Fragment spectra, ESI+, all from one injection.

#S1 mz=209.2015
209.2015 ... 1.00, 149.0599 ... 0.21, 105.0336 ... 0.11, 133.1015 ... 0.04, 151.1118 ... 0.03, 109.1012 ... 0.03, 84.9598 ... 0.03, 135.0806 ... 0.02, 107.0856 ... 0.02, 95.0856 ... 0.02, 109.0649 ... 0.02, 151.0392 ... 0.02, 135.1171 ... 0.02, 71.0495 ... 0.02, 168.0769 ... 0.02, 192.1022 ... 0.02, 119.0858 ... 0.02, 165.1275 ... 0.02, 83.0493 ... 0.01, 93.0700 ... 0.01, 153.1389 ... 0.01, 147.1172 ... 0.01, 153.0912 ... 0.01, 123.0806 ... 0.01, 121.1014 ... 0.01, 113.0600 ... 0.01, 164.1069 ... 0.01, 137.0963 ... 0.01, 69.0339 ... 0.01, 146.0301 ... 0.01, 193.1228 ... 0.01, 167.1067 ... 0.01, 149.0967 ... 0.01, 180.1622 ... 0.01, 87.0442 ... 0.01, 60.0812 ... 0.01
Tentative composition C13H25N2+. The call may need more than this one scan. Retention time: 209 s.

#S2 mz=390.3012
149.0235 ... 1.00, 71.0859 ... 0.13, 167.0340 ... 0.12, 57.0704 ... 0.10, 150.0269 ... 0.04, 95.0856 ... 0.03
Tentative composition C24H40NO3+. Retention time: 242 s.

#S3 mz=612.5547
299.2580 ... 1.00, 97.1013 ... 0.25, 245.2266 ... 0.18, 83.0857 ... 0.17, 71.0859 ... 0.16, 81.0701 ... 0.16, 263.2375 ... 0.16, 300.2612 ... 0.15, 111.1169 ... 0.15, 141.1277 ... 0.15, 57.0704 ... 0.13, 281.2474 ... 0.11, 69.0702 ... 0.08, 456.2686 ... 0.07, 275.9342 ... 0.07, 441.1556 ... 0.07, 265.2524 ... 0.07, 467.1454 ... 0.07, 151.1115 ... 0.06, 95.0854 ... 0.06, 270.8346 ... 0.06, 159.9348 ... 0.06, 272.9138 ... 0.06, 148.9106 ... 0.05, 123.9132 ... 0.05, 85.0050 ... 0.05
Ion C37H74NO5+, likely [M+NH4]+ of C37H70O5; structure open. Retention time: 471 s.

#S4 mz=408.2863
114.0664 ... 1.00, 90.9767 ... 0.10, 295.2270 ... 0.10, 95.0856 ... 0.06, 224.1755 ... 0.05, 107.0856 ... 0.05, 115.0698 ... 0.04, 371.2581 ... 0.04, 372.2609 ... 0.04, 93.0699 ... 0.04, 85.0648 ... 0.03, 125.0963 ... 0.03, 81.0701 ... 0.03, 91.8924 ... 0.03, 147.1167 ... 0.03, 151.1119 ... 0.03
Small ions: 114.0664 C4H8N3O+, 95.0856 C7H11+. Formula candidates: C22H38N3O4+ (78% of fragment height). Retention time: 246 s.

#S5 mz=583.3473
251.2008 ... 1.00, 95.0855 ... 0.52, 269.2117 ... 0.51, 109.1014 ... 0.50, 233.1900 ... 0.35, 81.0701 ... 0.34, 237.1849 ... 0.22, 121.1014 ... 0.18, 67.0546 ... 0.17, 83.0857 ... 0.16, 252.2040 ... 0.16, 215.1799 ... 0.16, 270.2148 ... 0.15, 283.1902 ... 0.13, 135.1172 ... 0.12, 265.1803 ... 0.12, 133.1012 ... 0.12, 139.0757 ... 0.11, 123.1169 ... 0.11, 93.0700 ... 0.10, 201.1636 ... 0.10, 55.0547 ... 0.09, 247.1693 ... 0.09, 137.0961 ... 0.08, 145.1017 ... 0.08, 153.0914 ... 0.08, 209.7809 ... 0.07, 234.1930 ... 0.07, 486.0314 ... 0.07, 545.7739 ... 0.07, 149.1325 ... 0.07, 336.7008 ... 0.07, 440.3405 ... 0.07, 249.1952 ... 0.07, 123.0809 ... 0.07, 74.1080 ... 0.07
Tentative composition C31H51O10+. Retention time: 227 s.

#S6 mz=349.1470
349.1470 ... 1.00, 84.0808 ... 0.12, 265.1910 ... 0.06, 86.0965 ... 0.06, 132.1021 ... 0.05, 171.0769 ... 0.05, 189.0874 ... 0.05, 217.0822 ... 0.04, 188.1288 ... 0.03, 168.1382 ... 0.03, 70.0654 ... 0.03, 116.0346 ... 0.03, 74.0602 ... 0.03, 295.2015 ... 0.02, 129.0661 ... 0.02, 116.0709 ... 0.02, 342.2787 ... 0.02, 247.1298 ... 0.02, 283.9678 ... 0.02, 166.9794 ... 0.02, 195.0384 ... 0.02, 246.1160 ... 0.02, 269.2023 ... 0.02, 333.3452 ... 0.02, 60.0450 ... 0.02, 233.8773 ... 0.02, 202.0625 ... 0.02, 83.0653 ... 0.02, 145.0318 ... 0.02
Small ions: 132.1021 C6H14NO2+, 86.0965 C5H12N+, 84.0808 C5H10N+. Commonly read as 86.0965 (leucine or isoleucine immonium), 84.0808 (lysine or pipecolate immonium), though other structures fit. Retention time: 57 s.

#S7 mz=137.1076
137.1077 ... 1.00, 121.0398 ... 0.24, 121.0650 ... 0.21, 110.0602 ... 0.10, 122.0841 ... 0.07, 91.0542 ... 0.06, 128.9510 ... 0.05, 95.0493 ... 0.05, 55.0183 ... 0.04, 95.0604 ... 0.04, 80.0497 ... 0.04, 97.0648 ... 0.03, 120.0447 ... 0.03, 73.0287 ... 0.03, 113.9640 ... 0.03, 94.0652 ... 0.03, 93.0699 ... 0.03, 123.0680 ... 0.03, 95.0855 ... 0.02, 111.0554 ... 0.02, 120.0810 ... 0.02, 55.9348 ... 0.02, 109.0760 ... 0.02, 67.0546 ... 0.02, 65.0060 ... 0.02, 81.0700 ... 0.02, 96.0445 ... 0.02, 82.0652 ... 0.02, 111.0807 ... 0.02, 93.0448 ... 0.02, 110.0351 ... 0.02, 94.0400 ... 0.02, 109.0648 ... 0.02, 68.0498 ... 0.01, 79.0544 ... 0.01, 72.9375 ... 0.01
Losses from the precursor: C3H6 to 95.0604. Tentative composition C8H13N2+. Another ion of the same compound would help confirm this. Retention time: 29 s.

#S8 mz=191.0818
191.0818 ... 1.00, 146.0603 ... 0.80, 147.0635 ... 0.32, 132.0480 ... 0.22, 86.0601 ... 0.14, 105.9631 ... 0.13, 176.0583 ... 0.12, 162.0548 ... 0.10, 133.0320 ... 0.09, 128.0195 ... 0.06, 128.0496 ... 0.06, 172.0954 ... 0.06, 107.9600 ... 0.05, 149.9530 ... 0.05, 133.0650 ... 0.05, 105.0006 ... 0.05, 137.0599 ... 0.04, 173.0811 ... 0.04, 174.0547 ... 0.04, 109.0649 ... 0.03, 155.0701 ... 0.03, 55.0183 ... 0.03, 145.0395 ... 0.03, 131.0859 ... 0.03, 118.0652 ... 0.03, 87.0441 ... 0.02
Losses from the precursor: CH3NO to 146.0603. Ion C10H11N2O2+, likely [M+H]+ of C10H10N2O2; structure open. Retention time: 49 s.
Structure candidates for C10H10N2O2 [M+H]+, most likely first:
- 2-(2-hydroxy-3H-indol-3-yl)acetamide, NC(=O)CC1C(O)=Nc2ccccc21, p=0.38
- 2-hydroxy-3,4-dihydroquinoline-4-carboxamide, NC(=O)C1CC(O)=Nc2ccccc21, p=0.04
- none of these, p=0.58

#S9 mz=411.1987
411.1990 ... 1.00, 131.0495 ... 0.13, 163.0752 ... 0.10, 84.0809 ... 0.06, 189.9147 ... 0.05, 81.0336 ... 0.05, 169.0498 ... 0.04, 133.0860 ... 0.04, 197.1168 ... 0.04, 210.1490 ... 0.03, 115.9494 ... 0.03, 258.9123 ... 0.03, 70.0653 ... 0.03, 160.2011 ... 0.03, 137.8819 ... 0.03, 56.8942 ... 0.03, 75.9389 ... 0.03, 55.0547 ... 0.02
Small ions: 169.0498 C8H9O4+, 84.0809 C5H10N+, 81.0336 C5H5O+. Commonly read as 84.0809 (lysine or pipecolate immonium), though other structures fit. Formula candidates: C17H35N2O5S2+ (69% of fragment height). If right, neutral C17H34N2O5S2, [M+H]+. Retention time: 166 s.

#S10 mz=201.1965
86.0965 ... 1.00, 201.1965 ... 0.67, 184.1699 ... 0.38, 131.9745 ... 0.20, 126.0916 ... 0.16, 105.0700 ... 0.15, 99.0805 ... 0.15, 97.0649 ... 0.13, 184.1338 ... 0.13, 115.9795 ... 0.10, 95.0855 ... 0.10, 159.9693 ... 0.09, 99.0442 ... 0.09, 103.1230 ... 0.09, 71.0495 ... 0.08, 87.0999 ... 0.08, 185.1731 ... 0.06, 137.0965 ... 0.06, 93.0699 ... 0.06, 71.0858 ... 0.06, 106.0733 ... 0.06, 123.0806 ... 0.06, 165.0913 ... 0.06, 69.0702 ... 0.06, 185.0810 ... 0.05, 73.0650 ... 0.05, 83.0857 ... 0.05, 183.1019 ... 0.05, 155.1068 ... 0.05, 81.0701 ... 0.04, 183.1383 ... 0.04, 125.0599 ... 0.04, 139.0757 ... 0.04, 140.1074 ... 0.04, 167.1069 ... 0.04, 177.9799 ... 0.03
Losses from the precursor: NH3 to 184.1699. Ion C11H25N2O+, likely [M+H]+ of C11H24N2O; structure open. Retention time: 141 s.

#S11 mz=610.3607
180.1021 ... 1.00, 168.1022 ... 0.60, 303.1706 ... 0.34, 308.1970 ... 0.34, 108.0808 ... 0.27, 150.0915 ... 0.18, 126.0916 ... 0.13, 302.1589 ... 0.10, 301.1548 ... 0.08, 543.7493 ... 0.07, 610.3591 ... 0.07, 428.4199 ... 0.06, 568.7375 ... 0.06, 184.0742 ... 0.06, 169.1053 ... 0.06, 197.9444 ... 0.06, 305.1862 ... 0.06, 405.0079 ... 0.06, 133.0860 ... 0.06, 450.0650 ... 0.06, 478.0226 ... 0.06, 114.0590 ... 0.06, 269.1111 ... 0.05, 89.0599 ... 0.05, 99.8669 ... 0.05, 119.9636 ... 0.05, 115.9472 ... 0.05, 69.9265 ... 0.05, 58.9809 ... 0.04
Ion C33H48N5O6+, likely [M+NH4]+ of C33H44N4O6; structure open. Class: Tetrapyrroles and derivatives. Retention time: 212 s.
Structure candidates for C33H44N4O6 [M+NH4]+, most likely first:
- Urobilinogen, CCC1=C(C)C(Cc2[nH]c(Cc3[nH]c(CC4NC(=O)C(C)=C4CC)c(C)c3CCC(=O)O)c(CCC(=O)O)c2C)NC1=O, p=0.47
- CCC1=C(C)C(=Cc2[nH]c(Cc3[nH]c(CC4NC(=O)C(C)C4CC)c(C)c3CCC(=O)O)c(CCC(=O)O)c2C)NC1=O, p=0.03
- none of these, p=0.50

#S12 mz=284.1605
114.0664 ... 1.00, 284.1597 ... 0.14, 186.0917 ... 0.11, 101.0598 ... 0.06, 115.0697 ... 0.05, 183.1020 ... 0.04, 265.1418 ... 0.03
Small ions: 114.0664 C4H8N3O+, 101.0598 C5H9O2+. Formula candidates: C13H22N3O4+ (88% of fragment height). If right, neutral C13H21N3O4, [M+H]+. Retention time: 139 s.

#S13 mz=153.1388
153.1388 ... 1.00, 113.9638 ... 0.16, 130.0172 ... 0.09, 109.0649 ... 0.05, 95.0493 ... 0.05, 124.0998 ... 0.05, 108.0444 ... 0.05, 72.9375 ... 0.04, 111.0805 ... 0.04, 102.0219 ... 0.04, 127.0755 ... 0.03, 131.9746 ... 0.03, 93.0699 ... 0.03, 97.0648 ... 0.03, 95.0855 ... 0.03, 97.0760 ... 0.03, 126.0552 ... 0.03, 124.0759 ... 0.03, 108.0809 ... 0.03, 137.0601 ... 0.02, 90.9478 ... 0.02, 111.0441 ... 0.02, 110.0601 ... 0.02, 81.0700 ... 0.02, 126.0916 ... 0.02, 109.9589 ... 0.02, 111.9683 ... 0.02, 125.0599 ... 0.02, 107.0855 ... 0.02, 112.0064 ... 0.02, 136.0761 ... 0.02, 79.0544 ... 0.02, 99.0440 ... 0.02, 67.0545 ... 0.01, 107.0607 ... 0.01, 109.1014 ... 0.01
Losses from the precursor: C2H7N to 108.0809, C4H8 to 97.0760. Tentative composition C9H17N2+. The call may need more than this one scan. Retention time: 84 s.

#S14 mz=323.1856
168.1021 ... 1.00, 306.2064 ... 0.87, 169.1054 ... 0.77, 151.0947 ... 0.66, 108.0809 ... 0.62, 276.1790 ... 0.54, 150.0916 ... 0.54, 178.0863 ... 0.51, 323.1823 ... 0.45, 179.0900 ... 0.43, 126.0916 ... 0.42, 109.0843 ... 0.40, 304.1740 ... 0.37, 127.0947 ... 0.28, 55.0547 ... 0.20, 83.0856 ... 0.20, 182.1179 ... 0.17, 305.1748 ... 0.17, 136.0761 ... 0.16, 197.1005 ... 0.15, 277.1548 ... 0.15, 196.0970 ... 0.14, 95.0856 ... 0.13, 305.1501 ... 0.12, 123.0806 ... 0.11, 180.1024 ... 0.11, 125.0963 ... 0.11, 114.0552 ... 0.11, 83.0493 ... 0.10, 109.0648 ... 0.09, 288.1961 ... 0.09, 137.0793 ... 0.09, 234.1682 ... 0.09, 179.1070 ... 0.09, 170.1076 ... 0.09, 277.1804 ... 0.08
Tentative composition C18H27O5+. The call may need more than this one scan. Some main peaks are unassigned, so the spectrum may be mixed. Retention time: 200 s.

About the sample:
Organism: Homo sapiens
MS platform: Q Exactive
Study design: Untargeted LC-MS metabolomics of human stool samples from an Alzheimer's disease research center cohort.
Material: stool
Title: U19 Stanford ADRC Samples
Keywords: metabolomics, stool samples
Repository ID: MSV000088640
